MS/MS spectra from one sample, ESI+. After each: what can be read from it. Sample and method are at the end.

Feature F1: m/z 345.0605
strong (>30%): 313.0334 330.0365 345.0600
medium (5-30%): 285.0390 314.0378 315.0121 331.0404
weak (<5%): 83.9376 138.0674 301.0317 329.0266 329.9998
Unknown. RT 3.6 min.

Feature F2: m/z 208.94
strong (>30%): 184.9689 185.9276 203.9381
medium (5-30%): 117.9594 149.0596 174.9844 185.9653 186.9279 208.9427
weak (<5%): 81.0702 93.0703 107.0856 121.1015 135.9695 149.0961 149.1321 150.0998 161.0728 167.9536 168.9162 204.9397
Reads as inorganic or metal-containing ion. RT 3.6 min.

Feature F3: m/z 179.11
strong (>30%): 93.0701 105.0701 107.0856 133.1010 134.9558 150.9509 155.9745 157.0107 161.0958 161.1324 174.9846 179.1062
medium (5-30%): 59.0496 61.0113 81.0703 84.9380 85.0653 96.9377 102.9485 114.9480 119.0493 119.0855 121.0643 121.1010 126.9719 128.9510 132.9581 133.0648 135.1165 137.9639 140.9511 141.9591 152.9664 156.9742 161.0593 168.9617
Small ions: 59.0496 C3H7O+. RT 3.6 min.

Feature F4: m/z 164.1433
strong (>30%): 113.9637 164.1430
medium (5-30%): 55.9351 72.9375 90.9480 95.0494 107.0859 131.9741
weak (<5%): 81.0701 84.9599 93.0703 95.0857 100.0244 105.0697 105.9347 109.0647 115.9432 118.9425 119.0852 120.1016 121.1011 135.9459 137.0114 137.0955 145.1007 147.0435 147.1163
Reads as inorganic or metal-containing ion. This scan alone may not settle the call. RT 3.5 min.

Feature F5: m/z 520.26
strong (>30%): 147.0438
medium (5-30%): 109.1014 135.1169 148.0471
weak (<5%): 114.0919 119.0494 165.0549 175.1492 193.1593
Tentative composition C26H40NaO9+. What was isolated is the M+1 isotope of that ion. RT 3.5 min.

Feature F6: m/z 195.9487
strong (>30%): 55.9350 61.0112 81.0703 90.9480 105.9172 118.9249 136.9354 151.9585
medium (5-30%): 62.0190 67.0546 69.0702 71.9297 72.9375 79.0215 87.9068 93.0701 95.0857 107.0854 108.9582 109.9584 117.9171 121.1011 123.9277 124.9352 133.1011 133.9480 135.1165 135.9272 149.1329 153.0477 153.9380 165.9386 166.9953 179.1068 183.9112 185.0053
Not annotated. RT 3.6 min.

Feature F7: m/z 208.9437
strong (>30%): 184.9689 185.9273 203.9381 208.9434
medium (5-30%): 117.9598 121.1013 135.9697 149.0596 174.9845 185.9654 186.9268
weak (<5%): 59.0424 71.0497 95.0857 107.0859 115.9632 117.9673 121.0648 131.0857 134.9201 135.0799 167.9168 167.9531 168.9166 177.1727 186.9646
Reads as inorganic or metal-containing ion. RT 3.5 min.

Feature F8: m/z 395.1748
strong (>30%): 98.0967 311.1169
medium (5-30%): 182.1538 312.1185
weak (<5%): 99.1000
Small ions: 98.0967 C6H12N+. RT 3.6 min.

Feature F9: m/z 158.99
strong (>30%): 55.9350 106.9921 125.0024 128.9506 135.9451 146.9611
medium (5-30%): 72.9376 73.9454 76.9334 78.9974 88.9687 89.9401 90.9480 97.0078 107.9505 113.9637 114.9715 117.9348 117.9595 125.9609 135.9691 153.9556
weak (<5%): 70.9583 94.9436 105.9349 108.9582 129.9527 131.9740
Reads as inorganic or metal-containing ion. RT 3.5 min.

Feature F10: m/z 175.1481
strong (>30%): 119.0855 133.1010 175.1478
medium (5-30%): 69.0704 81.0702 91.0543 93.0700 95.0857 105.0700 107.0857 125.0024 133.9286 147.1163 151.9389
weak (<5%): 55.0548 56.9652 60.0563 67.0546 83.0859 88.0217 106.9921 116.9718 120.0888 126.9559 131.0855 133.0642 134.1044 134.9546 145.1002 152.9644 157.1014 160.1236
Small ions: 133.1010 C10H13+, 119.0855 C9H11+, 107.0857 C8H11+, 105.0700 C8H9+, 95.0857 C7H11+, 93.0700 C7H9+, 91.0543 C7H7+, 81.0702 C6H9+, 69.0704 C5H9+. RT 3.7 min.

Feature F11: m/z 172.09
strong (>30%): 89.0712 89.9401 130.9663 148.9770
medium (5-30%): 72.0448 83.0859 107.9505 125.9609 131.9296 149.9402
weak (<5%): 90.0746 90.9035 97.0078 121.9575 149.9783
Small ions: 83.0859 C6H11+. RT 3.5 min.

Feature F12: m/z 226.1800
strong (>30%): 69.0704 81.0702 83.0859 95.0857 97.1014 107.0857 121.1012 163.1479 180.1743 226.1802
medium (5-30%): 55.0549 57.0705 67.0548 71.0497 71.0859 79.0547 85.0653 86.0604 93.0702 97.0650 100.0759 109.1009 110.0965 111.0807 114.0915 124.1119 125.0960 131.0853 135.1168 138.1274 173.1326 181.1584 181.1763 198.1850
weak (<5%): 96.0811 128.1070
Small ions: 163.1479 C12H19+, 138.1274 C9H16N+, 135.1168 C10H15+, 125.0960 C8H13O+, 124.1119 C8H14N+, 114.0915 C6H12NO+, 111.0807 C7H11O+, 110.0965 C7H12N+, 109.1009 C8H13+, 107.0857 C8H11+, 100.0759 C5H10NO+, 97.1014 C7H13+, 97.0650 C6H9O+, 95.0857 C7H11+, 93.0702 C7H9+, 86.0604 C4H8NO+, 85.0653 C5H9O+, 83.0859 C6H11+, 81.0702 C6H9+, 79.0547 C6H7+, 71.0859 C5H11+, 71.0497 C4H7O+, 69.0704 C5H9+, 67.0548 C5H7+. RT 3.4 min.

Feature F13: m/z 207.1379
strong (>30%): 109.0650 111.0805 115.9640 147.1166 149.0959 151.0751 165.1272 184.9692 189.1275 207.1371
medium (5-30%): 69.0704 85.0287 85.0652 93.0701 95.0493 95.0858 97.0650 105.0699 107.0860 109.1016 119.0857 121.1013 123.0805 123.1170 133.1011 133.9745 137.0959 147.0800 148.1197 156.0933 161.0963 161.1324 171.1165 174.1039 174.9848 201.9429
Small ions: 165.1272 C11H17O+, 161.1324 C12H17+, 149.0959 C10H13O+, 147.1166 C11H15+, 137.0959 C9H13O+, 133.1011 C10H13+, 123.1170 C9H15+, 123.0805 C8H11O+, 119.0857 C9H11+, 111.0805 C7H11O+, 109.1016 C8H13+, 109.0650 C7H9O+, 107.0860 C8H11+, 105.0699 C8H9+, 97.0650 C6H9O+, 95.0858 C7H11+, 95.0493 C6H7O+, 93.0701 C7H9+, 85.0652 C5H9O+, 85.0287 C4H5O2+, 69.0704 C5H9+. RT 3.5 min.

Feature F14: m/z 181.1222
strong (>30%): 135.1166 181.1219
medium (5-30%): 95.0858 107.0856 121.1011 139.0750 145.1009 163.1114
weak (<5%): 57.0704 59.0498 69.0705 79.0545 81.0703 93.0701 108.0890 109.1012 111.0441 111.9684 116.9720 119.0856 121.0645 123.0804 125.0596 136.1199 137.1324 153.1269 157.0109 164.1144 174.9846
Small ions: 135.1166 C10H15+, 125.0596 C7H9O2+, 123.0804 C8H11O+, 119.0856 C9H11+, 107.0856 C8H11+, 95.0858 C7H11+, 93.0701 C7H9+, 81.0703 C6H9+. RT 3.7 min.

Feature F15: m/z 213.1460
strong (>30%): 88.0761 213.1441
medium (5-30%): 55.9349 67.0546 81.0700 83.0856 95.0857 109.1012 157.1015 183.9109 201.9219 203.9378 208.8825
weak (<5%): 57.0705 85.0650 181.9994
No annotation. RT 3.4 min.

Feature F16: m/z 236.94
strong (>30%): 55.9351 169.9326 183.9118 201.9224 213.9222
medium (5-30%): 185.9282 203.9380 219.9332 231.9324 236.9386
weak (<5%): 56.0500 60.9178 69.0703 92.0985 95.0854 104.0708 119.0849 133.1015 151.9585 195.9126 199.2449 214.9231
Reads as inorganic or metal-containing ion. RT 3.5 min.

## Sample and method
Sample origin: Euphorbiaceae
MS platform: Q-Exactive Plus
Preparation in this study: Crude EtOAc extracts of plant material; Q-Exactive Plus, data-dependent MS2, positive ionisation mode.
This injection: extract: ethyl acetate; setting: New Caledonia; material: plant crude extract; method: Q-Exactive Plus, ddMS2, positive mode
Dataset: New Caledonian Euphorbiaceae part1
MassIVE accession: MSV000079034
